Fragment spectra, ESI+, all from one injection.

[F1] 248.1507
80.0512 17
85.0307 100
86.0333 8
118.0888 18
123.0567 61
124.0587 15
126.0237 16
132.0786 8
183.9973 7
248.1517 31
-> Tentative composition C11H22NO5+. This scan alone may not settle the call. Some main peaks are unassigned, so the spectrum may be mixed. Retention time: 0.4 min.

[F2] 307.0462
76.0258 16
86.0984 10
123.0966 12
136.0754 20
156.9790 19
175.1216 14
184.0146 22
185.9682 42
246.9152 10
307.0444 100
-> Formula: undetermined. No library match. Retention time: 0.4 min.

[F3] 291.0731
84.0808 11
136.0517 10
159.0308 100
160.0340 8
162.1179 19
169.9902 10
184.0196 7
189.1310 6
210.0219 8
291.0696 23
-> [M+Na]+ of C10H12N4O5; best candidate, uncertain: Inosine, O=c1nc[nH]c2c1ncn2C1OC(CO)C(O)C1O. This scan alone may not settle the call. Retention time: 0.3 min.
Possible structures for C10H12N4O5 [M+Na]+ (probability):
  Inosine, O=c1nc[nH]c2c1ncn2C1OC(CO)C(O)C1O, p=65%
  Allopurinol riboside, OCC1OC(n2ncc3c(O)ncnc32)C(O)C1O, p=3%
  other, p=32%
Peaks:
  84.0808 C5H10N+
  136.0517 C6H6N3O+
  291.0696 C10H12N4NaO5+ (precursor)

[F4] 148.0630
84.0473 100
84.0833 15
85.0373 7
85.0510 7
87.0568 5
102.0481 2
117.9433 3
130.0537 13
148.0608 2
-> Mass differences fit CH2O2 + H2O to 84.0473. Small ions: 87.0568 C3H7N2O+. Formula: undetermined. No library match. Retention time: 0.5 min.

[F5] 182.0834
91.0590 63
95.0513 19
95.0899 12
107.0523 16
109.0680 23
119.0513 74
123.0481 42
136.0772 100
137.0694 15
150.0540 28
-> Mass differences fit CH2O2 to 136.0772, C2H5NO2 to 107.0523. Formula: undetermined. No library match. Retention time: 0.5 min.

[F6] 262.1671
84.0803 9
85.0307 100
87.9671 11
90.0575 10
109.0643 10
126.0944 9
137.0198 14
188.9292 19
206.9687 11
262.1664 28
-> Tentative composition C12H24NO5+. This scan alone may not settle the call. Some main peaks are unassigned, so the spectrum may be mixed. Retention time: 0.6 min.

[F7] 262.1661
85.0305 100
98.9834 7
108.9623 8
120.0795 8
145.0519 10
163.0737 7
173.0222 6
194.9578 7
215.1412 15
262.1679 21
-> The ion is C12H24NO5+. This scan alone may not settle the call. Some main peaks are unassigned, so the spectrum may be mixed. Retention time: 0.6 min.

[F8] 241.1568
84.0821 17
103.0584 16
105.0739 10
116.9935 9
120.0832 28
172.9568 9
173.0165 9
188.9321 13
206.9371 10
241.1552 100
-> Tentative composition C12H21N2O3+. This scan alone may not settle the call. Retention time: 0.6 min.

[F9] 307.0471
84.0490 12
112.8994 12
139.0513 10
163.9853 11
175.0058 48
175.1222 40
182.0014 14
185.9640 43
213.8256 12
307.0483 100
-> Mass differences fit C5H8O4 to 175.0058. Formula: undetermined. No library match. Retention time: 0.3 min.

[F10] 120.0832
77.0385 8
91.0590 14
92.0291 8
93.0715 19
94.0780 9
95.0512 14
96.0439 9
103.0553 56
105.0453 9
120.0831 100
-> Tentative composition C5H14NS+. This spectrum alone may not be enough to confirm it. Retention time: 0.6 min.

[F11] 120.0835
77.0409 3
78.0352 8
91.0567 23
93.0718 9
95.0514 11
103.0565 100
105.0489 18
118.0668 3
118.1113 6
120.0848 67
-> Tentative composition C5H14NS+. This spectrum alone may not be enough to confirm it. Retention time: 0.8 min.
Peaks:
  91.0567 C4H11S+ loss of CH3N
  103.0565 C5H11S+ loss of NH3
  120.0848 C5H14NS+ (precursor)

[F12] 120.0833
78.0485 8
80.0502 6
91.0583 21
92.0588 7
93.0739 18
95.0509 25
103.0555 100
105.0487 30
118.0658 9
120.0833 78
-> Small ions: 118.0658 C8H8N+, 80.0502 C5H6N+. Formula: undetermined. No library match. Retention time: 0.6 min.

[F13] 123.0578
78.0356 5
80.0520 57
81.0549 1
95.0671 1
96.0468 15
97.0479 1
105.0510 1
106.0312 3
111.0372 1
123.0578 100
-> Mass differences fit HCN to 96.0468, HNCO to 80.0520. Formula: undetermined. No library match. Retention time: 0.4 min.

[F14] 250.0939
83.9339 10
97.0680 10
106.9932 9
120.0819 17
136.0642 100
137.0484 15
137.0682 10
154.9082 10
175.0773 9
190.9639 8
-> Ion C10H12N5O3+, likely [M+H]+ of C10H11N5O3; structure open. This scan alone may not settle the call. Retention time: 0.9 min.
Peaks:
  120.0819 C8H10N+

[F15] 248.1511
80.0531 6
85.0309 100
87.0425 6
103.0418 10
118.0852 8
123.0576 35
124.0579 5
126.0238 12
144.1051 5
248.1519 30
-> Tentative composition C11H22NO5+. This scan alone may not settle the call. Some main peaks are unassigned, so the spectrum may be mixed. Retention time: 0.4 min.

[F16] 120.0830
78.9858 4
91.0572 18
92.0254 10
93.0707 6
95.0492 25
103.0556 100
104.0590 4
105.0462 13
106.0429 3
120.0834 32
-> Mass differences fit NH3 to 103.0556. Small ions: 93.0707 C7H9+. Formula: undetermined. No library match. Retention time: 0.8 min.

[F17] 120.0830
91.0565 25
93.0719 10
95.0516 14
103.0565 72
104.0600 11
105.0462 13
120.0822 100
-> Mass differences fit NH3 to 103.0565, HCN to 93.0719. Formula: undetermined. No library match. Retention time: 0.6 min.

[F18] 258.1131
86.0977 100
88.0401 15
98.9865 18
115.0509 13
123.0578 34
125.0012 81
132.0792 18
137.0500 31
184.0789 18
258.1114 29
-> Tentative composition C8H21NO6P+. This scan alone may not settle the call. Retention time: 0.4 min.
Peaks:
  86.0977 C5H12N+
  88.0401 C3H6NO2+
  125.0012 C2H6O4P+
  258.1114 C8H21NO6P+ (precursor)

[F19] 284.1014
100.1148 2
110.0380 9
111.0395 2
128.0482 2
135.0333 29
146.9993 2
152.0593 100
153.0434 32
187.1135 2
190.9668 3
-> Ion C10H14N5O5+, likely [M+H]+ of C10H13N5O5; structure open. This scan alone may not settle the call. Retention time: 0.6 min.
Possible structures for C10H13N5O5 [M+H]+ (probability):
  Guanosine, Nc1nc2c(ncn2C2OC(CO)C(O)C2O)c(=O)[nH]1, p=23%
  7-beta-Ribofuranosylguanine, Nc1nc2ncn(C3OC(CO)C(O)C3O)c2c(=O)[nH]1, p=3%
  Crotonoside, Nc1nc(O)nc2c1ncn2C1OC(CO)C(O)C1O, p=3%
  other, p=71%

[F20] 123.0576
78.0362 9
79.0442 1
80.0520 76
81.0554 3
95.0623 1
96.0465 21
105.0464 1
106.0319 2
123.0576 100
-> Tentative composition C4H12O2P+. Possibly formed in the source. Retention time: 0.4 min.

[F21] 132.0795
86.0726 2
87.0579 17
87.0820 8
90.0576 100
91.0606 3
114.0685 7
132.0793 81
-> Mass differences fit CH3NO to 87.0579. Small ions: 87.0820 C5H11O+. Formula: undetermined. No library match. Retention time: 0.3 min.

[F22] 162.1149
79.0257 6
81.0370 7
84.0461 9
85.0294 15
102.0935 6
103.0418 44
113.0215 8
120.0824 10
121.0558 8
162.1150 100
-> Mass differences fit C3H9N to 103.0418, C2H4O2 to 102.0935. Formula: undetermined. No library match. Retention time: 0.5 min.

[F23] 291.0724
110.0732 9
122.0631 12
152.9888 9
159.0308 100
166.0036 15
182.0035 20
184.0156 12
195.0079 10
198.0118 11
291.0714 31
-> [M+Na]+ of C10H12N4O5; best candidate, uncertain: Inosine, O=c1nc[nH]c2c1ncn2C1OC(CO)C(O)C1O. This scan alone may not settle the call. Retention time: 0.4 min.
Possible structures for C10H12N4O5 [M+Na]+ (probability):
  Inosine, O=c1nc[nH]c2c1ncn2C1OC(CO)C(O)C1O, p=69%
  Allopurinol riboside, OCC1OC(n2ncc3c(O)ncnc32)C(O)C1O, p=4%
  other, p=27%
Peaks:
  198.0118 C4H5N3NaO5+ loss of C6H7N
  291.0714 C10H12N4NaO5+ (precursor)

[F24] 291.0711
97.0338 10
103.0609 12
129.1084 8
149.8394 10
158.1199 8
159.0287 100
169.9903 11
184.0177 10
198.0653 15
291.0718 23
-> [M+Na]+ of C10H12N4O5; best candidate, uncertain: Inosine, O=c1nc[nH]c2c1ncn2C1OC(CO)C(O)C1O. This scan alone may not settle the call. Retention time: 0.4 min.
Possible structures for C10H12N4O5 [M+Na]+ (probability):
  Inosine, O=c1nc[nH]c2c1ncn2C1OC(CO)C(O)C1O, p=69%
  Allopurinol riboside, OCC1OC(n2ncc3c(O)ncnc32)C(O)C1O, p=4%
  other, p=27%
Peaks:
  198.0653 C9H9N3NaO+ loss of CH3NO4
  291.0718 C10H12N4NaO5+ (precursor)

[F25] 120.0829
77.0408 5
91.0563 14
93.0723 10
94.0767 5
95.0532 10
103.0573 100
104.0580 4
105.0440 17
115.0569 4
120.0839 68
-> Tentative composition C5H14NS+. This spectrum alone may not be enough to confirm it. Retention time: 0.8 min.
Peaks:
  77.0408 C3H9S+ loss of C2H5N
  91.0563 C4H11S+ loss of CH3N
  103.0573 C5H11S+ loss of NH3
  120.0839 C5H14NS+ (precursor)

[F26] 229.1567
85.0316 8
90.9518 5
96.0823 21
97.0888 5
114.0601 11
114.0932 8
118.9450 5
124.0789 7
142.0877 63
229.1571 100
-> Ion C11H21N2O3+, likely [M+H]+ of C11H20N2O3; structure open. This scan alone may not settle the call. Retention time: 0.8 min.
Peaks:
  96.0823 C6H10N+
  142.0877 C7H12NO2+ loss of C4H9NO
  229.1571 C11H21N2O3+ (precursor)

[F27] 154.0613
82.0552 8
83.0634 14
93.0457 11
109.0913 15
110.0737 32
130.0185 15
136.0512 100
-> Ion C6H8N3O2+, likely [M+H]+ of C6H7N3O2; structure open. This scan alone may not settle the call. Retention time: 0.3 min.
Possible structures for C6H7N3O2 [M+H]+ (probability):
  pyrazin-2-ylmethylcarbamic acid, O=C(O)NCc1cnccn1, p=16%
  2-(1H-imidazol-5-yl)ethenylcarbamic acid, O=C(O)NC=Cc1cnc[nH]1, p=3%
  other, p=81%
Peaks:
  93.0457 C5H5N2+ loss of CH3NO2
  136.0512 C6H6N3O+ loss of H2O

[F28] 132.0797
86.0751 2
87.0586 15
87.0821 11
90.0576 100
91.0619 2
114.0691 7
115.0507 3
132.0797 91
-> Mass differences fit CH3NO to 87.0586. Small ions: 87.0821 C5H11O+. Formula: undetermined. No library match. Retention time: 0.3 min.

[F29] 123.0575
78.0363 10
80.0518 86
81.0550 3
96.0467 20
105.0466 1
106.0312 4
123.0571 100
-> Mass differences fit HCN to 96.0467, HNCO to 80.0518, CH3NO to 78.0363. Formula: undetermined. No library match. Retention time: 0.4 min.

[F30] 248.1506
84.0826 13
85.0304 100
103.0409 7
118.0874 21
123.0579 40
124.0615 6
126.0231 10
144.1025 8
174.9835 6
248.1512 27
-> Tentative composition C11H22NO5+. This scan alone may not settle the call. Some main peaks are unassigned, so the spectrum may be mixed. Retention time: 0.4 min.

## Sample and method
Source: Mus musculus
MS platform: maXis
Material: heart tissue
Health: uninfected control
Data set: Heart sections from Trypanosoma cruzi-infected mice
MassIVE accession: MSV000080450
